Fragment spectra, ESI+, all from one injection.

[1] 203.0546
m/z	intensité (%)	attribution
55.0547	8	C4H7+
60.0448	18
69.0336	36	C4H5O+
70.9058	5
83.0493	56	C5H7O+
84.9596	16
85.0284	7	C4H5O2+
93.0334	9	C6H5O+
111.0442	100	C6H7O2+ (loss of C2H4O4)
139.0391	9	C7H7O3+ (loss of CH2O2 + H2O)
139.9823	9
144.0806	17
146.9611	6
203.0540	9	C8H11O6+ (precursor)
What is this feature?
Likely formula C8H10O6 ([M+H]+, ion C8H11O6+). Observed at 0.2 min.

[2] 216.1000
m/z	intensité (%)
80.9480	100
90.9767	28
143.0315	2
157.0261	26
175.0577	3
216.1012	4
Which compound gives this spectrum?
Composition C11H15NNaO2+; not identified further. This ion alone may not settle the call. Much of the strong signal is not assigned to this ion. Observed at 0.2 min.

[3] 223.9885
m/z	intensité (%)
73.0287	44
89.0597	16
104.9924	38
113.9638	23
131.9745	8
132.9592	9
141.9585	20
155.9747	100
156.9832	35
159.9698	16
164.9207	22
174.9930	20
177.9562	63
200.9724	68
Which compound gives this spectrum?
Reads as inorganic or metal-containing ion. Observed at 0.2 min.

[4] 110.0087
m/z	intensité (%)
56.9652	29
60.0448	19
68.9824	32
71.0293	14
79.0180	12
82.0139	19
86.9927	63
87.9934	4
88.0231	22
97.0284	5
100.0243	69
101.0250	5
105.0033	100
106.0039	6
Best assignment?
Probably not a sample metabolite as such: magnesium adduct ion, MgC3H4NO2+. Observed at 0.3 min.

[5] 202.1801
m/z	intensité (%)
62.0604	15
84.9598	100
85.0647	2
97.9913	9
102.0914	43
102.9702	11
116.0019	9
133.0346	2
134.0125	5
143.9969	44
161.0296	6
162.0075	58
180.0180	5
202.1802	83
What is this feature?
Composition C11H24NO2+; not identified further. Much of the strong signal is not assigned to this ion. Observed at 0.3 min.

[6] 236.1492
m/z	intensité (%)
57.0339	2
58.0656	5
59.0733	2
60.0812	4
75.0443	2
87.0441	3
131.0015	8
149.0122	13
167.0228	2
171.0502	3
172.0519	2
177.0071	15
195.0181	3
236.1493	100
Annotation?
Best ion formula, uncertain: C10H22NO5+. A better scan would help confirm this. Observed at 0.3 min.

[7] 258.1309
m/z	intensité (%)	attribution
84.9598	6
140.0682	3
155.0679	31	C6H12NaO3+
171.0629	100	C6H12NaO4+ (loss of C4H9NO)
172.0662	3
216.9508	6
217.9518	1
220.9813	1
234.9612	6
258.1309	51	C10H21NNaO5+ (precursor)
What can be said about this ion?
Best ion formula, uncertain: C10H21NNaO5+. Observed at 0.3 min.

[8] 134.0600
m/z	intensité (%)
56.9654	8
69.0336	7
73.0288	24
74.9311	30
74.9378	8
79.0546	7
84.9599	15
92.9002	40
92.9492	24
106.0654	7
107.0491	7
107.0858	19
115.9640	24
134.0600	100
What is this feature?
Best ion formula, uncertain: C8H8NO+. Much of the strong signal is not assigned to this ion. Observed at 0.2 min.

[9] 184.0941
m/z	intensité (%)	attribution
69.0338	7	C4H5O+
73.0287	4	C3H5O2+
80.9480	5
81.0309	3
85.0285	5	C4H5O2+ (loss of C3H10NNaO)
86.0964	4	C5H12N+ (loss of C2H3NaO3)
97.0260	54	C3H6NaO2+ (loss of C4H9NO)
104.1070	100	C5H14NO+ (loss of C2HNaO2)
125.0210	6	C4H6NaO3+ (loss of C3H9N)
143.0189	3
144.1020	5	C7H14NO2+ (loss of HNaO)
151.0604	75
166.0840	68	C7H13NNaO2+ (loss of H2O)
184.0943	76	C7H15NNaO3+ (precursor)
Identity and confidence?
Likely formula C7H15NO3 ([M+Na]+, ion C7H15NNaO3+). Likely class: Carboxylic acids and derivatives. A better scan would help confirm this. Observed at 0.2 min.

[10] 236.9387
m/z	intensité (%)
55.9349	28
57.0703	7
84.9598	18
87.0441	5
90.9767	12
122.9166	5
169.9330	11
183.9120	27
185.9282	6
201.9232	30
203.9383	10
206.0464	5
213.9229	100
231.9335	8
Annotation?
Reads as inorganic or metal-containing ion. Observed at 0.2 min.

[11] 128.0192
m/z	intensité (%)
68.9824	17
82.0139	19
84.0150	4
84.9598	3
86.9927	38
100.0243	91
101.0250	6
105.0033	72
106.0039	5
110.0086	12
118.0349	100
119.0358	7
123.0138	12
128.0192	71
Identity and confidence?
Probably not a sample metabolite as such: magnesium adduct ion, MgC3H6NO3+. Observed at 0.3 min.

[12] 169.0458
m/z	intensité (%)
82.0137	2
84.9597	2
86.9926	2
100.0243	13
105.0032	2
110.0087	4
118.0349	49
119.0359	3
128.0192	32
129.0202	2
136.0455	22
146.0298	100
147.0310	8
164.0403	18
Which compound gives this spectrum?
Probably not a sample metabolite as such: magnesium adduct ion, MgC5H9N2O3+. Observed at 0.3 min.

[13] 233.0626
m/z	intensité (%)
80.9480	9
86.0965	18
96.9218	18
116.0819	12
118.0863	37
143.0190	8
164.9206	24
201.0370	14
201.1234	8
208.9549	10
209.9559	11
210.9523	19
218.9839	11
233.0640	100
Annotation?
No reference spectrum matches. No confident formula. Mass differences fit CH4O to 201.0370. Observed at 0.3 min.

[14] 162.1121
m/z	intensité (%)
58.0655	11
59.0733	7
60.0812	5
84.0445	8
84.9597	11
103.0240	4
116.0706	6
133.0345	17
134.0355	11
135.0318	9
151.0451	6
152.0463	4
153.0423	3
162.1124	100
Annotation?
Composition C7H16NO3+; not identified further. Observed at 0.3 min.

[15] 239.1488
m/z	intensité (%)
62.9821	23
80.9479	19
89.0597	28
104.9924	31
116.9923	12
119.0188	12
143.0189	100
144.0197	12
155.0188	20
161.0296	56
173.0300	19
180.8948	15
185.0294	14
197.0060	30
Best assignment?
Composition C10H23O6+; not identified further. A better scan would help confirm this. Much of the strong signal is not assigned to this ion. Observed at 0.2 min.

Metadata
Source given for the study: environmental samples
Instrument: Q Exactive
Preparation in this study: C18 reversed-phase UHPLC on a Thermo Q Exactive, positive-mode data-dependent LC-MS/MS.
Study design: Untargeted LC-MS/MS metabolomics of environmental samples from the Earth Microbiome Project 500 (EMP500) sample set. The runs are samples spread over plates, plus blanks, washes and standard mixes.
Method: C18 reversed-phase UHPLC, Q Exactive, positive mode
Study: EMP 500 Metabolomics
Accession: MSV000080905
